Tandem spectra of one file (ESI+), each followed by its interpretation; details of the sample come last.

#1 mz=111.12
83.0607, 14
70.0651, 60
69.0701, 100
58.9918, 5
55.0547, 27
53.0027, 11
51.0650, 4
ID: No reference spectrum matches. Formula: undetermined. It comes off at 7.3 min.

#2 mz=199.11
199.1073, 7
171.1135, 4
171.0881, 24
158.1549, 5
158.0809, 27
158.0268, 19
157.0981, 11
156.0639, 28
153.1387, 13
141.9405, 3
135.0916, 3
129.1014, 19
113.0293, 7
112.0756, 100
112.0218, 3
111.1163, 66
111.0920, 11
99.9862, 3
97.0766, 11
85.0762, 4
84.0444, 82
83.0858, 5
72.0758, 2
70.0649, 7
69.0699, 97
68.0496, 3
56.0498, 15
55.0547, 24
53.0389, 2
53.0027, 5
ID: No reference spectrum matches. Formula: undetermined. Small ions: 111.0920 C6H11N2+, 69.0699 C5H9+, 56.0498 C3H6N+, 55.0547 C4H7+. It comes off at 7.3 min.

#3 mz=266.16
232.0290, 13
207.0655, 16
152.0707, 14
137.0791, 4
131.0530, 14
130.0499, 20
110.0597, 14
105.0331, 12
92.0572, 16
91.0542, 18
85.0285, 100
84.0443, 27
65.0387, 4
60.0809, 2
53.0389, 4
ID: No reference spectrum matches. Formula: undetermined. It comes off at 7.3 min.

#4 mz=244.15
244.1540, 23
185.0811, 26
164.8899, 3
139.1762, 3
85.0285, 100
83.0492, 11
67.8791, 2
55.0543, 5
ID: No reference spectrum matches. Formula: undetermined. It comes off at 7.3 min.

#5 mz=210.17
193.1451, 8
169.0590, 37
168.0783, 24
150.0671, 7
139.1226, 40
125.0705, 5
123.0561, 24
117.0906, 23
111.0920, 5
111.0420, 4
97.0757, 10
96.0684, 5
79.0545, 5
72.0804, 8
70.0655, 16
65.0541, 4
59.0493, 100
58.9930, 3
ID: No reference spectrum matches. Formula: undetermined. Small ions: 139.1226 C8H15N2+, 97.0757 C5H9N2+. It comes off at 7.3 min.

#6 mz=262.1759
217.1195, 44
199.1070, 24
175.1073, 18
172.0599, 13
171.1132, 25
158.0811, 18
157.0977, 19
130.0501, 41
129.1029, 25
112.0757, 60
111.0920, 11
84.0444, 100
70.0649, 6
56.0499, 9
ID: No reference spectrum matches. Formula: undetermined. Small ions: 171.1132 C8H15N2O2+, 158.0811 C7H12NO3+, 130.0501 C5H8NO3+, 112.0757 C6H10NO+, 111.0920 C6H11N2+, 84.0444 C4H6NO+, 70.0649 C4H8N+, 56.0499 C3H6N+. Possible markers: 84.0444 (glutamate or glutamine fragment). It comes off at 7.4 min.

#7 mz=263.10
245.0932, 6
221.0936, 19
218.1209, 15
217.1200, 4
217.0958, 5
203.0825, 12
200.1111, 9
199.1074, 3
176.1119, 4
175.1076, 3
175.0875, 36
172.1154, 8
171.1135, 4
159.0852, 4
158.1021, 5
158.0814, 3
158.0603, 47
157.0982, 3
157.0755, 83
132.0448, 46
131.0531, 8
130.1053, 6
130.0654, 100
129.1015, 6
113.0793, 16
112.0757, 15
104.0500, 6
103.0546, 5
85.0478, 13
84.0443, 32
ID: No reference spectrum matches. Formula: undetermined. Small ions: 112.0757 C6H10NO+, 104.0500 C7H6N+, 103.0546 C8H7+, 84.0443 C4H6NO+. Possible markers: 84.0443 (glutamate or glutamine fragment). It comes off at 7.4 min.

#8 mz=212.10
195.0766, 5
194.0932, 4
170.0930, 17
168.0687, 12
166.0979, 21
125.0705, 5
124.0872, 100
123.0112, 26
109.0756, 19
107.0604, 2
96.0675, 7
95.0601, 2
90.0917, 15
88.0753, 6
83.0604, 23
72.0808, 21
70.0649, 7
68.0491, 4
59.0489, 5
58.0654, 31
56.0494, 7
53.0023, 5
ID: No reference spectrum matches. Formula: undetermined. Small ions: 90.0917 C4H12NO+, 88.0753 C4H10NO+, 83.0604 C4H7N2+, 72.0808 C4H10N+, 70.0649 C4H8N+, 59.0489 C3H7O+, 58.0654 C3H8N+, 56.0494 C3H6N+. It comes off at 7.4 min.

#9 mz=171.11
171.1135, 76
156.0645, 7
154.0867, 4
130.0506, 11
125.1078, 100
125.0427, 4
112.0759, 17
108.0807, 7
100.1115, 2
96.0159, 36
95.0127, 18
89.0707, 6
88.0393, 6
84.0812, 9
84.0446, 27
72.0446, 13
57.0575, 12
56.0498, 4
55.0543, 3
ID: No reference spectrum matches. Formula: undetermined. Small ions: 89.0707 C3H9N2O+. It comes off at 7.4 min.

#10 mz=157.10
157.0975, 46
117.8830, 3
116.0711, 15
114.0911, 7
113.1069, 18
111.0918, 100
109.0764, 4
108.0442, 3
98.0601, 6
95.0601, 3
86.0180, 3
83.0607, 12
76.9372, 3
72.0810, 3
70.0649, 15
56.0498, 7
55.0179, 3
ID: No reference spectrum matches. Formula: undetermined. It comes off at 7.4 min.

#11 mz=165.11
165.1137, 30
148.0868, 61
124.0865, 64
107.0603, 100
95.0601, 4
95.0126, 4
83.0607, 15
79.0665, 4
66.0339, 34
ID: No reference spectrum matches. Formula: undetermined. Small ions: 83.0607 C4H7N2+. It comes off at 7.4 min.

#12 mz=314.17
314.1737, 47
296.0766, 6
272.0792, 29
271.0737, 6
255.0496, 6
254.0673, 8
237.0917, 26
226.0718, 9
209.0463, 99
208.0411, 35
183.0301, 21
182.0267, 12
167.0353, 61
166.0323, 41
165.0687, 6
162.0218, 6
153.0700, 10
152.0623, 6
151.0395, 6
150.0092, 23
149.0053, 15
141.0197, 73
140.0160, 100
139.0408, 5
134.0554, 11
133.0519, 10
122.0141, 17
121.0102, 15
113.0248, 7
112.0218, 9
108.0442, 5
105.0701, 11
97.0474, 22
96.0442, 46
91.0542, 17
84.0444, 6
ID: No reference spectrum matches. Formula: undetermined. Small ions: 153.0700 C12H9+, 108.0442 C6H6NO+, 105.0701 C8H9+, 96.0442 C5H6NO+, 91.0542 C7H7+, 84.0444 C4H6NO+. Possible markers: 91.0542 (benzyl or tropylium). It comes off at 7.4 min.

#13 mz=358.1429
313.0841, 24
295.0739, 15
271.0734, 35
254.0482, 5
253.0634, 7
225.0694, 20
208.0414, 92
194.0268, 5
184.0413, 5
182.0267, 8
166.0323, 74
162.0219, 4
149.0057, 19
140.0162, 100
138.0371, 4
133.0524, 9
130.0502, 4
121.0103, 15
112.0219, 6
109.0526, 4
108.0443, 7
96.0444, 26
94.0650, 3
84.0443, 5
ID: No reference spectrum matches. Formula: undetermined. Small ions: 108.0443 C6H6NO+, 96.0444 C5H6NO+, 84.0443 C4H6NO+. It comes off at 7.4 min.

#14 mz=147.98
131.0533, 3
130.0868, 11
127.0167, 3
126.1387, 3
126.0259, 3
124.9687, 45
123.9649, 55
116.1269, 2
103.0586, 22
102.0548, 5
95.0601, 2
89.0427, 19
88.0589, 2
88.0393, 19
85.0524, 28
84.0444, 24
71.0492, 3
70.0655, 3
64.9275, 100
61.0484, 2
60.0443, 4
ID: Reads as inorganic or metal-containing ion. A better scan would help confirm this. (p = 0.78). It comes off at 7.4 min.

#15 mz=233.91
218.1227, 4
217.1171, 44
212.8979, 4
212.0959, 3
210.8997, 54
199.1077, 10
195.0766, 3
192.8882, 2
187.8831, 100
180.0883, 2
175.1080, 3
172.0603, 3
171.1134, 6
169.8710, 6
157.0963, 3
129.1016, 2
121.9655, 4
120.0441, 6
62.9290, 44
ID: Reads as inorganic or metal-containing ion. A better scan would help confirm this. (p = 0.78). It comes off at 7.4 min.

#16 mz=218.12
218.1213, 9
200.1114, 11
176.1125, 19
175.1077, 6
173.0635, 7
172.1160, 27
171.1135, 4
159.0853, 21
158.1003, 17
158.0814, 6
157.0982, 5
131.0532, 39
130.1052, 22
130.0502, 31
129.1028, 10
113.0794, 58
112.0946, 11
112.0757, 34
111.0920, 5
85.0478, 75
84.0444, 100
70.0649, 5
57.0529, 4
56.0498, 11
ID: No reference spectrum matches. Formula: undetermined. Small ions: 112.0757 C6H10NO+, 84.0444 C4H6NO+, 56.0498 C3H6N+. Possible markers: 84.0444 (glutamate or glutamine fragment). It comes off at 7.4 min.

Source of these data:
Organism: Homo sapiens
MS platform: Q Exactive
Study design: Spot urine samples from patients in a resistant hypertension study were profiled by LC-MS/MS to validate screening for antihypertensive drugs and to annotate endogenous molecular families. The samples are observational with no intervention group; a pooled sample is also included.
Material: urine
Smoking: NonSmoker
Extract: chloroform/methanol/water (1:3:1)
Method: pHILIC, Q Exactive, positive mode MS/MS
Clinical group: resistant hypertension patients
Study: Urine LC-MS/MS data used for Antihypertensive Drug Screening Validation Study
